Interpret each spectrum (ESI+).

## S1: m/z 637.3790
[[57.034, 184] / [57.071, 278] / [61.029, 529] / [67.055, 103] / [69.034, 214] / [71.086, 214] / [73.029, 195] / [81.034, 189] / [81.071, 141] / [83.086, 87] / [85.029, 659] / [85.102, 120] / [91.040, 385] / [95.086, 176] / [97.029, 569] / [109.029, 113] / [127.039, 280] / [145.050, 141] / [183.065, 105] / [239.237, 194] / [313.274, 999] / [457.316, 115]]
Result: Precursor loses C6H12O6 to 457.316, C12H20O10 to 313.274. Tentative composition C31H57O13+. Collision energy 27.5.

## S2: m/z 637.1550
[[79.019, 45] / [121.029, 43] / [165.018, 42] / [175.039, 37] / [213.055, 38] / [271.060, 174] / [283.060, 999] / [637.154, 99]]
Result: Tentative composition C32H29O14+. Collision energy 27.5.

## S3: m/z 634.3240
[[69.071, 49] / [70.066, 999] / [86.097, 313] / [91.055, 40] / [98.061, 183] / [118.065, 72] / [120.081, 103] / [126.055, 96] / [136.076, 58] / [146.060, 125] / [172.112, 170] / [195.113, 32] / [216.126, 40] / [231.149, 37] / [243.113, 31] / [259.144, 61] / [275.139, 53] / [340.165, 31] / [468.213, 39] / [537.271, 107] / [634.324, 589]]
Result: By mass alone: 172.112 C12H14N+, 126.055 C6H8NO2+, 120.081 C8H10N+, 118.065 C8H8N+, 98.061 C5H8NO+. No formula scored well. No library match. Collision energy 27.5.

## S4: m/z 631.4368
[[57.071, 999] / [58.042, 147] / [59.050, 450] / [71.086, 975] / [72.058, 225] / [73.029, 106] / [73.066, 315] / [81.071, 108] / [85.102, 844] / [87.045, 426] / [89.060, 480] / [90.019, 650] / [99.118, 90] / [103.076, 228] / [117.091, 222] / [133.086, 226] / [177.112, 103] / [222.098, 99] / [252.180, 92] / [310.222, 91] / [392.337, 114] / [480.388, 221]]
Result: By mass alone: 133.086 C6H13O3+, 117.091 C6H13O2+, 103.076 C5H11O2+, 89.060 C4H9O2+. Commonly read as 133.086 (polyethylene glycol unit), 89.060 (polyethylene glycol unit), though other structures fit. No formula scored well. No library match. Collision energy 27.5.

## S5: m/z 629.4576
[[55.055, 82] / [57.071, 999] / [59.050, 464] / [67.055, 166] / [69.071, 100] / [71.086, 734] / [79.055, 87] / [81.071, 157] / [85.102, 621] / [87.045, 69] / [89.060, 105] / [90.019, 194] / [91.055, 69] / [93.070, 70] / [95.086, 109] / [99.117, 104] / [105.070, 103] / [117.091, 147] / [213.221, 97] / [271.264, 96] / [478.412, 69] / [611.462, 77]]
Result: By mass alone: 117.091 C6H13O2+, 105.070 C8H9+, 99.117 C7H15+, 95.086 C7H11+, 89.060 C4H9O2+. No formula scored well. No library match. Collision energy 27.5.

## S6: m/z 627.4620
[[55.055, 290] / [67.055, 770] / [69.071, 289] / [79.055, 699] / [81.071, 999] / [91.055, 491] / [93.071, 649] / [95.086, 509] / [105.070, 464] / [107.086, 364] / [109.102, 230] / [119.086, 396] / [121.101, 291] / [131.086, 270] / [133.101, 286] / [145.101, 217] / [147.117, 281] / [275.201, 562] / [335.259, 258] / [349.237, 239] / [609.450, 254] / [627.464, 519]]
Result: Tentative composition C39H63O6+. Collision energy 27.5.

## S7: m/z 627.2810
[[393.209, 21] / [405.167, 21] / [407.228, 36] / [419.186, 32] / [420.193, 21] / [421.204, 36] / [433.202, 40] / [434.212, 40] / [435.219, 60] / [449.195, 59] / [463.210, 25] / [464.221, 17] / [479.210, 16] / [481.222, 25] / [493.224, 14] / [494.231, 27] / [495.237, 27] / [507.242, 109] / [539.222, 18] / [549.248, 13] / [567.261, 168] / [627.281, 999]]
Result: Precursor loses C2H4O2 to 567.261. C35H39N4O7+; most likely C35H38N4O7 as [M+H]+. No structure assigned. Likely class: Tetrapyrroles and derivatives. Collision energy 27.5.
Structure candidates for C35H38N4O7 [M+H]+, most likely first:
CCC1c2cc3[nH]c4c(c3C)C(=O)C(O)(C(=O)OC)c4c3nc(cc4[nH]c(cc(n2)C1C)c(C(C)=O)c4C)C(C)C3CCC(=O)O, p=29%
CC(=O)c1c(C)c2[nH]c1=Cc1[nH]c(c(CCC(=O)O)c1C)C=c1[nH]c(c(CCC(=O)O)c1C)=Cc1[nH]c(c(C)c1CCC(=O)O)C=2 (in silico), p=3%
something else, p=68%

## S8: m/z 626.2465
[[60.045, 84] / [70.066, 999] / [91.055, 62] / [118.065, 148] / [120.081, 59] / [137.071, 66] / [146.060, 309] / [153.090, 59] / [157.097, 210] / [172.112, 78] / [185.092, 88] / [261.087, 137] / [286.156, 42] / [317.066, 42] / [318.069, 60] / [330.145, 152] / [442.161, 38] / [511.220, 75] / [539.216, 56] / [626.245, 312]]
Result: By mass alone: 172.112 C12H14N+, 157.097 C7H13N2O2+, 137.071 C7H9N2O+, 118.065 C8H8N+, 91.055 C7H7+. No formula scored well. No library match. Collision energy 27.5.

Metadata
Source given for the study: Tamarindus indica
Mass spectrometer: Q Exactive
Study: Reference metabolome of Tamarindus indica, several tissues, redundant spectra removed
